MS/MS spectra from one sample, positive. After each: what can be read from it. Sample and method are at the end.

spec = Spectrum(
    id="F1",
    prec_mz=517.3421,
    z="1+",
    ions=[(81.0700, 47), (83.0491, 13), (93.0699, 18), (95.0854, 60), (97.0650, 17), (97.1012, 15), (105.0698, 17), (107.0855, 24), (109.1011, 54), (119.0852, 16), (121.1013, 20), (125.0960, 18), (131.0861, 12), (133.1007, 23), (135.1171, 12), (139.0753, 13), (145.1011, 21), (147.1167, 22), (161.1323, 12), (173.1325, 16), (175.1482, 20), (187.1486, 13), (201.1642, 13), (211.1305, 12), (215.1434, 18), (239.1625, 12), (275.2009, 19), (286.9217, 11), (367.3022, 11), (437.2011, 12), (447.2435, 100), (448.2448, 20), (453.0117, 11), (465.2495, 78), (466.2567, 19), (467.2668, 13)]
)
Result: Small ions: 147.1167 C11H15+, 145.1011 C11H13+, 133.1007 C10H13+, 121.1013 C9H13+, 109.1011 C8H13+, 107.0855 C8H11+, 95.0854 C7H11+, 81.0700 C6H9+. Retention 268 s.

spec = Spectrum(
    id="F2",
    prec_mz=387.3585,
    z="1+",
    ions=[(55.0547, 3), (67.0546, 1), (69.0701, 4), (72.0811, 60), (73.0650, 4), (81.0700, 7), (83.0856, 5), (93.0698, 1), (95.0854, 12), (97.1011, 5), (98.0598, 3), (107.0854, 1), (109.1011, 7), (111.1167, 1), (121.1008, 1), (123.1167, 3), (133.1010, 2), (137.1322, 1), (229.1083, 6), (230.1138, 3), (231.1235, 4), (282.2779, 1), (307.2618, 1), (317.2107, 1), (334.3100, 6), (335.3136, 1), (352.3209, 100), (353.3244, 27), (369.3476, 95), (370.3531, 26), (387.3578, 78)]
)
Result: Mass differences fit H2O to 369.3476, H2O + NH3 to 352.3209. Tentative composition C22H47N2O3+. Retention 272 s.

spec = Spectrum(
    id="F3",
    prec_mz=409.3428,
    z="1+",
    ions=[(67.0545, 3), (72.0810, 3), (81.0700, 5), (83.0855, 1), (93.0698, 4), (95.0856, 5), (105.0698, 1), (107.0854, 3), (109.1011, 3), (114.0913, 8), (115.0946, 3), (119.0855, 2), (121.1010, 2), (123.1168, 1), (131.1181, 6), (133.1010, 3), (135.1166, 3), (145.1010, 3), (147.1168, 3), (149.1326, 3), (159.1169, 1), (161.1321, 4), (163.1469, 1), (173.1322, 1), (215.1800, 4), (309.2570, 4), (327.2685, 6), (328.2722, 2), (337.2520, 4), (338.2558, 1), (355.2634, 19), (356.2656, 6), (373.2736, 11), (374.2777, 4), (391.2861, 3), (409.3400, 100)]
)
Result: Tentative composition C24H45N2O3+. A better scan would help confirm this. Retention 272 s.

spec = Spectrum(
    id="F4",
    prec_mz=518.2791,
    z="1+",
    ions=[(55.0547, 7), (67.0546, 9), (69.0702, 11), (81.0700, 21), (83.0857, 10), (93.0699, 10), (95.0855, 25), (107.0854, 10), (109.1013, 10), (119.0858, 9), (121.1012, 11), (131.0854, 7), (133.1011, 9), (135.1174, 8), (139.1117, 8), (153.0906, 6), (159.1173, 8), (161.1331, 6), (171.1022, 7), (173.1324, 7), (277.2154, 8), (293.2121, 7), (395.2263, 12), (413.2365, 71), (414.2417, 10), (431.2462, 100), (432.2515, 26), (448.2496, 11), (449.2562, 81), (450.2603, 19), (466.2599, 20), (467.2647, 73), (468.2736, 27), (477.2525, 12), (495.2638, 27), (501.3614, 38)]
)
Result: Small ions: 121.1012 C9H13+, 109.1013 C8H13+, 107.0854 C8H11+, 95.0855 C7H11+, 93.0699 C7H9+, 83.0857 C6H11+, 81.0700 C6H9+, 69.0702 C5H9+. Retention 272 s.

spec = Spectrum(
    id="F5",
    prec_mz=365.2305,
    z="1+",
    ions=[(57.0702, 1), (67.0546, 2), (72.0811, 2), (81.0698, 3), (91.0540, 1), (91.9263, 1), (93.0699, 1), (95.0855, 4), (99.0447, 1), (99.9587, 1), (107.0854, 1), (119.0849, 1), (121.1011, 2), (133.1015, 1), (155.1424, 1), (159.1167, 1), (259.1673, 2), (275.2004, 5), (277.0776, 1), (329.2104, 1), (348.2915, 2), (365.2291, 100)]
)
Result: Mass differences fit 2 H2O to 329.2104. Small ions: 159.1167 C12H15+, 121.1011 C9H13+, 119.0849 C9H11+, 95.0855 C7H11+, 81.0698 C6H9+, 72.0811 C4H10N+, 67.0546 C5H7+, 57.0702 C4H9+. Retention 273 s.

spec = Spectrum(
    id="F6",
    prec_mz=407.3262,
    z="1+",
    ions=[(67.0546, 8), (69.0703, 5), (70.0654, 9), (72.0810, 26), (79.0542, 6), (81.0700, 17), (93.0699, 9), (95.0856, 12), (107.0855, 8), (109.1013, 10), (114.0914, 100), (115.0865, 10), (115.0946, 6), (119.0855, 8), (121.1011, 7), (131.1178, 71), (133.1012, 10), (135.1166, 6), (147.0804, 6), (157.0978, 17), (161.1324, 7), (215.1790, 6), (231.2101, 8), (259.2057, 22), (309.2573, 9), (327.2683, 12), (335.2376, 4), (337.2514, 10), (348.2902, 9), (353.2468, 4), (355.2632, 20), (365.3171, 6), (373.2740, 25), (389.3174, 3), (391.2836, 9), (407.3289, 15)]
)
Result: Composition C24H43N2O3+; not identified further. A better scan would help confirm this. Retention 273 s.

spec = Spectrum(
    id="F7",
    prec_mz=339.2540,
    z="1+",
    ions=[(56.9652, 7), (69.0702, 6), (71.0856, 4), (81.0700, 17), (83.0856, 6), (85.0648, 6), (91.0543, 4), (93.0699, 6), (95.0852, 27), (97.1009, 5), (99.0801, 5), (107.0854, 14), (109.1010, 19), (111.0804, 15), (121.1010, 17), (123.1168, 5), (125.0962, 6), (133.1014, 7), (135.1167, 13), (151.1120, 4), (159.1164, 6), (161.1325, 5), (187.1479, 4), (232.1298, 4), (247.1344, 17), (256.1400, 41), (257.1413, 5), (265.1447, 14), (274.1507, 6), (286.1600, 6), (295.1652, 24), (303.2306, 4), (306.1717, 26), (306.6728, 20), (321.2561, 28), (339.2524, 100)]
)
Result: Peaks explained: 121.1010 C9H13+, 111.0804 C7H11O+, 109.1010 C8H13+, 107.0854 C8H11+, 95.0852 C7H11+, 81.0700 C6H9+. Tentative composition C20H35O4+. Retention 273 s.

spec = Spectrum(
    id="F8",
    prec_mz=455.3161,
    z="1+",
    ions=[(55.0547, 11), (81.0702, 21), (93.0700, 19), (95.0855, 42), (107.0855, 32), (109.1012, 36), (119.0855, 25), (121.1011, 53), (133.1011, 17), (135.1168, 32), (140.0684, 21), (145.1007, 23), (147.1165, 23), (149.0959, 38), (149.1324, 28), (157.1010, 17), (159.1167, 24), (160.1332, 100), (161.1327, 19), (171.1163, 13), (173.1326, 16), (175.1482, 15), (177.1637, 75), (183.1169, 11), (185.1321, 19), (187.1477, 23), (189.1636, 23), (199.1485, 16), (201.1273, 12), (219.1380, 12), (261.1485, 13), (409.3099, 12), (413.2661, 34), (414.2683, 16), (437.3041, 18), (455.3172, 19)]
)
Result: Mass differences fit H2O to 437.3041, CH2O2 to 409.3099. Assigned ions: 413.2661 C26H37O4+, 177.1637 C13H21+, 149.0959 C10H13O+, 121.1011 C9H13+, 109.1012 C8H13+, 95.0855 C7H11+. Composition C29H43O4+; not identified further. Retention 273 s.

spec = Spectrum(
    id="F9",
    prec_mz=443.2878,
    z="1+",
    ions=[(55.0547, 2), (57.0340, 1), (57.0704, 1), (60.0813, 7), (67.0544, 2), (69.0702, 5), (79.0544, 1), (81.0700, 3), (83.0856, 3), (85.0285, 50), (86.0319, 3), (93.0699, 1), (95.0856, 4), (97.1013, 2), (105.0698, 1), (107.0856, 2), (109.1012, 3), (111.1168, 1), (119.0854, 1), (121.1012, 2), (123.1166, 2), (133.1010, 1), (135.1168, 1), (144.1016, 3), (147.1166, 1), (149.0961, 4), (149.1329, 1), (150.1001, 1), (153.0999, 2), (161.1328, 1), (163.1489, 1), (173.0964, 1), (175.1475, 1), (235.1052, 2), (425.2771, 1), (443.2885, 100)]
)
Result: Ion C24H40N2NaO4+, likely [M+Na]+ of C24H40N2O4; structure open. Another ion of the same compound would help confirm this. Retention 273 s.

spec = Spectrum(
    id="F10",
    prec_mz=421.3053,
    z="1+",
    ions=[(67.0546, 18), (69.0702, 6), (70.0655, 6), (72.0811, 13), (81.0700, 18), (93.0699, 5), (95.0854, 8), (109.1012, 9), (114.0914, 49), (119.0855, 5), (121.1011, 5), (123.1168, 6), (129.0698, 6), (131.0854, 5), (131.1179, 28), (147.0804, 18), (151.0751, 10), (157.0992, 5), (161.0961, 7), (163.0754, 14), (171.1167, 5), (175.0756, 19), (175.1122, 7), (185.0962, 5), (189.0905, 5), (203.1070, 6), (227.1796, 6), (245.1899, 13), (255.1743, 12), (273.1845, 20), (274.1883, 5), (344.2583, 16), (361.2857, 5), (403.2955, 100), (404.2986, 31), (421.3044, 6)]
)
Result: Mass differences fit H2O to 403.2955. Assigned ions: 403.2955 C24H39N2O3+, 114.0914 C6H12NO+. Ion C24H41N2O4+, likely [M+H]+ of C24H40N2O4; structure open. Retention 274 s.

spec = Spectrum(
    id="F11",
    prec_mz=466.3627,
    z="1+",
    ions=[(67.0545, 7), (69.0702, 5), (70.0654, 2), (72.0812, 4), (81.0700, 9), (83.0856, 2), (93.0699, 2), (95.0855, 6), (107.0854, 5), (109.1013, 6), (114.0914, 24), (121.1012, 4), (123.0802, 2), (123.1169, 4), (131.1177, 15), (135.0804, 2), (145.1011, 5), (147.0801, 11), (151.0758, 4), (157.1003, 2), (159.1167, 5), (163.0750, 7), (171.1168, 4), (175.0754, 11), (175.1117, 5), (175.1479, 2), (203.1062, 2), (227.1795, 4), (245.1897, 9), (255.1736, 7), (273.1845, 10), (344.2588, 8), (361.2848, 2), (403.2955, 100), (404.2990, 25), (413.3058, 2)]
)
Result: Small ions: 145.1011 C11H13+, 109.1013 C8H13+, 95.0855 C7H11+, 81.0700 C6H9+, 67.0545 C5H7+. Ranked ion formulas (unconfirmed): C26H48N3O4+ 0.16. Retention 275 s.

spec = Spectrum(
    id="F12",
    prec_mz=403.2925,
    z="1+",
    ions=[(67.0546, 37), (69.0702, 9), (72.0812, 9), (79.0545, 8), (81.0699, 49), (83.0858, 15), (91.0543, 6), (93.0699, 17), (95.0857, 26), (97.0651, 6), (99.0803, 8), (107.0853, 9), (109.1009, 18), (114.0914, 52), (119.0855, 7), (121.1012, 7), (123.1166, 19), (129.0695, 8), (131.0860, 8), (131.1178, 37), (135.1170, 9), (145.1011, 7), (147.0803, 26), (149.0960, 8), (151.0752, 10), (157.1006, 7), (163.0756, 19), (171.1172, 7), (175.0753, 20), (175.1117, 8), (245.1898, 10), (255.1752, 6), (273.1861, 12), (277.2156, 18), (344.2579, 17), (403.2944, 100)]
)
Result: Fragments: 131.1178 C6H15N2O+, 114.0914 C6H12NO+, 81.0699 C6H9+, 67.0546 C5H7+. Tentative composition C24H39N2O3+. Retention 276 s.

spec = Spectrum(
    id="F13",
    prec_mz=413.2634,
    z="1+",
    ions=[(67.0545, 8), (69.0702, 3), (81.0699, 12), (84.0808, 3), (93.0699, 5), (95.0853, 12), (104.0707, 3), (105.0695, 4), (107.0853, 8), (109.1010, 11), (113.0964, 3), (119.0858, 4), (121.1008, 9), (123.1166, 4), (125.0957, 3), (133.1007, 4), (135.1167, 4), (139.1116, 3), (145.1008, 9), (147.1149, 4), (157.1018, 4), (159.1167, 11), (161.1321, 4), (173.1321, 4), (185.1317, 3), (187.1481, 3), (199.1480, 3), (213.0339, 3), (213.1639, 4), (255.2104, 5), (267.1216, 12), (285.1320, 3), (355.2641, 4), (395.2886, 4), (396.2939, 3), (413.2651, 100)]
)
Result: Small ions: 159.1167 C12H15+, 145.1008 C11H13+, 121.1008 C9H13+, 109.1010 C8H13+, 107.0853 C8H11+, 95.0853 C7H11+, 81.0699 C6H9+, 67.0545 C5H7+. Ranked ion formulas (unconfirmed): C21H37N2O6+ 0.32. Retention 276 s.

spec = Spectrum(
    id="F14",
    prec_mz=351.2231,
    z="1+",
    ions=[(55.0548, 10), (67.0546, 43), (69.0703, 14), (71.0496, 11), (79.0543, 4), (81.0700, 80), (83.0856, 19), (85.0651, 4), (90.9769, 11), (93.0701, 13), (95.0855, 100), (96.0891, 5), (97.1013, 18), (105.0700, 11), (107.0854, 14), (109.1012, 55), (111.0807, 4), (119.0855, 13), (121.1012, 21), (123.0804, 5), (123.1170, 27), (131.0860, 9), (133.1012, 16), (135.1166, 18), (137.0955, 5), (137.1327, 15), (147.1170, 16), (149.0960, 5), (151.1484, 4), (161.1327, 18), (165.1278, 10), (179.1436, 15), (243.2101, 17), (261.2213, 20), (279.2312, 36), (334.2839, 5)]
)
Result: Small ions: 135.1166 C10H15+, 123.1170 C9H15+, 121.1012 C9H13+, 109.1012 C8H13+, 95.0855 C7H11+, 83.0856 C6H11+, 81.0700 C6H9+, 67.0546 C5H7+. Retention 277 s.

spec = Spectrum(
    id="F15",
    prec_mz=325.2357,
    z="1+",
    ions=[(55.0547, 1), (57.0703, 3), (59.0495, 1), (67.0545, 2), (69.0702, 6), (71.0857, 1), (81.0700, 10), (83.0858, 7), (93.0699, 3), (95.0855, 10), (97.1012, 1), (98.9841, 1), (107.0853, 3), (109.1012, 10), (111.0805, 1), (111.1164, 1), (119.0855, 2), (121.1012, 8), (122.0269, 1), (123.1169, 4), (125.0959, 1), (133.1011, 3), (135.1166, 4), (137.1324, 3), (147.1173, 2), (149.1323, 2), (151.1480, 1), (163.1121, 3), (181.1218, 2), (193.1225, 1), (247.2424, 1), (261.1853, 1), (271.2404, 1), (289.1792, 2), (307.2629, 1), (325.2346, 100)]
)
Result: Peaks explained: 121.1012 C9H13+, 109.1012 C8H13+, 95.0855 C7H11+, 81.0700 C6H9+. Tentative composition C17H34NaO4+. Retention 277 s.

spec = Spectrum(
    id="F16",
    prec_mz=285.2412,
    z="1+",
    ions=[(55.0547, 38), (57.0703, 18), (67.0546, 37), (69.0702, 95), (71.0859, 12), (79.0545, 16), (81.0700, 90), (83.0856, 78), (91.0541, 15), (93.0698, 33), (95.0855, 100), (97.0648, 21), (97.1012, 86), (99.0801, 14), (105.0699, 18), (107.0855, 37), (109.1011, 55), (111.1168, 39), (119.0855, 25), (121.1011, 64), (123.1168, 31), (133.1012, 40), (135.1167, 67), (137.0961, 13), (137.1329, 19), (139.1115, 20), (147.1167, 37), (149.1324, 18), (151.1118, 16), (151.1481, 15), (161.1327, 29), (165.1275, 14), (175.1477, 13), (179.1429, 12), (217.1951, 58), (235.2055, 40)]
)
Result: Assigned ions: 135.1167 C10H15+, 97.1012 C7H13+, 95.0855 C7H11+, 83.0856 C6H11+, 81.0700 C6H9+, 69.0702 C5H9+. Composition C17H33O3+; not identified further. Retention 277 s.

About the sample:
Source: Mus musculus
Mass spectrometer: Q Exactive
Method: C18 UHPLC, Q Exactive, positive mode
Strain: C57BL/6N
Material: feces
Data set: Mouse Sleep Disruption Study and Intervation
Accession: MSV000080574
